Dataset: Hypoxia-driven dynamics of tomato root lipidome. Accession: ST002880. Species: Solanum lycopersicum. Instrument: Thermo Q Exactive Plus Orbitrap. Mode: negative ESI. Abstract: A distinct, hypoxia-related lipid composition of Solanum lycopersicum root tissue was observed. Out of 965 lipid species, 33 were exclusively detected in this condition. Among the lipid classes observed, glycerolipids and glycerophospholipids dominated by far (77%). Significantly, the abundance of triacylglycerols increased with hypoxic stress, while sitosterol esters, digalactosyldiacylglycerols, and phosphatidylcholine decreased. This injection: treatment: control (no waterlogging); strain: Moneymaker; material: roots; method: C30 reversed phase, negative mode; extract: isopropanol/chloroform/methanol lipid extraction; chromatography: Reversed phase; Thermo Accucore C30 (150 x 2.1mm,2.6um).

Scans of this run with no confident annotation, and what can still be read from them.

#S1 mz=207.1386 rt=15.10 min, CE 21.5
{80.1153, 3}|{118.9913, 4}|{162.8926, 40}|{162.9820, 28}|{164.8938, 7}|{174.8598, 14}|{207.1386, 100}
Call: Reads as inorganic or metal-containing ion. Confidence 0.80. The spectrum may be mixed.

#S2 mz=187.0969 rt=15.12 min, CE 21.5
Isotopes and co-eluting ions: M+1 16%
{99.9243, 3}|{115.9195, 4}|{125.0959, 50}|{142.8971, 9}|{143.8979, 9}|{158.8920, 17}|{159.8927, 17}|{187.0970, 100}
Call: Reads as inorganic or metal-containing ion. This scan alone may not settle the call. Confidence 0.78.

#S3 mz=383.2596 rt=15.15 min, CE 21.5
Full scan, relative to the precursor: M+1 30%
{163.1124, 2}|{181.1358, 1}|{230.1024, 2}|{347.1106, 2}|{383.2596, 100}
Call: Ion formula probably C25H35O3-.

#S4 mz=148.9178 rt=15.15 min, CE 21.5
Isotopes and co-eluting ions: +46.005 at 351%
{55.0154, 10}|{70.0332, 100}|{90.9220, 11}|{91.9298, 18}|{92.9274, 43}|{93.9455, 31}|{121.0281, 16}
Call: Reads as inorganic or metal-containing ion. Confidence 0.80.

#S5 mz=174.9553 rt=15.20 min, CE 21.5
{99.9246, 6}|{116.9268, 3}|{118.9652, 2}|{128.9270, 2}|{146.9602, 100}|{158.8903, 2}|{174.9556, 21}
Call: Ion formula probably C4ClN2O4-. Confidence 0.63.
Possible structures for C4HClN2O4 [M-H]- (probability): 1-chloro-1,3-diazinane-2,4,5,6-tetrone, O=C1NC(=O)N(Cl)C(=O)C1=O (13%) | O=C1NC(=O)C(=O)N(Cl)C1=O (in silico) (9%) | none of these (78%)
Peak assignments: 146.9602: C3ClN2O3- loss of CO | 174.9556: precursor

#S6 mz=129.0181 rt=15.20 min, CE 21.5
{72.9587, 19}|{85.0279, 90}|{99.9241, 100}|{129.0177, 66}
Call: Reads as inorganic or metal-containing ion. This scan alone may not settle the call. Confidence 0.78. The spectrum may be mixed.

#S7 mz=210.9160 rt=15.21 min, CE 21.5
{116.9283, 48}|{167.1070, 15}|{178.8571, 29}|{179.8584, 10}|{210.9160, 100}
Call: Reads as inorganic or metal-containing ion. Confidence 0.80.

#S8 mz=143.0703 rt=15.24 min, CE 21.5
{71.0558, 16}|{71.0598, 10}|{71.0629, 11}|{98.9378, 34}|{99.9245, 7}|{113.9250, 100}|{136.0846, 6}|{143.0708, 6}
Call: Reads as inorganic or metal-containing ion. Confidence 0.80. The spectrum may be mixed.

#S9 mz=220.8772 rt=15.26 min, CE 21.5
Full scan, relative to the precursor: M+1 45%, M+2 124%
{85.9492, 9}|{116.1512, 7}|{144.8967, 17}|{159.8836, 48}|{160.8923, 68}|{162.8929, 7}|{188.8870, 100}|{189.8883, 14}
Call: Reads as inorganic or metal-containing ion. Confidence 0.80.

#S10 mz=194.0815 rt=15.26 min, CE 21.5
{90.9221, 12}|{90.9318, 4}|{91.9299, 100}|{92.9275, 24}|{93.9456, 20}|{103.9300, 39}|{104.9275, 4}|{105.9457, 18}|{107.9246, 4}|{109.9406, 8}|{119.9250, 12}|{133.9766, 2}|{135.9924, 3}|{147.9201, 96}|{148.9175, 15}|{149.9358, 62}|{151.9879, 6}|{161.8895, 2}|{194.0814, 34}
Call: Reads as inorganic or metal-containing ion. Confidence 0.80. The spectrum may be mixed.

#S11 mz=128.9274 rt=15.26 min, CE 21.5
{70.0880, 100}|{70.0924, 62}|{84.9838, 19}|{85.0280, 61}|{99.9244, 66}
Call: Reads as inorganic or metal-containing ion. This scan alone may not settle the call. Confidence 0.78. The spectrum may be mixed.

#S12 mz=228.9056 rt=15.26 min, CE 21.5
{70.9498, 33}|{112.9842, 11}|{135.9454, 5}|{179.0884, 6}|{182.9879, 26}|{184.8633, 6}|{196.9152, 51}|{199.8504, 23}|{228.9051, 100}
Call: Reads as inorganic or metal-containing ion. Confidence 0.80.

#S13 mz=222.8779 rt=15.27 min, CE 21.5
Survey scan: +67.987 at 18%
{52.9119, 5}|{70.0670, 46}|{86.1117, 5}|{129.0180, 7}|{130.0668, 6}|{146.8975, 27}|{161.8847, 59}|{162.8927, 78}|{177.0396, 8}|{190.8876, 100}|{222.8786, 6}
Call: Reads as inorganic or metal-containing ion. Confidence 0.80.

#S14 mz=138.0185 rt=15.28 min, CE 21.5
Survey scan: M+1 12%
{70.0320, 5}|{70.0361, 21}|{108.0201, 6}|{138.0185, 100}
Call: Reads as inorganic or metal-containing ion. This scan alone may not settle the call. Confidence 0.78.

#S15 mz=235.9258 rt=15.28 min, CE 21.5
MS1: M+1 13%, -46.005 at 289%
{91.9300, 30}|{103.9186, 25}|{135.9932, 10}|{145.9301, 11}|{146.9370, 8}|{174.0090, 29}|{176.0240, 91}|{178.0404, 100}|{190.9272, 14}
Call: Reads as inorganic or metal-containing ion. This scan alone may not settle the call. Confidence 0.78.

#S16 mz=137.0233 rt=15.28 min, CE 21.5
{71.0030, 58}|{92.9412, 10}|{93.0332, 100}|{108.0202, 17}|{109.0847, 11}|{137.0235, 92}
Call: Losses from the precursor: CO2 to 93.0332.
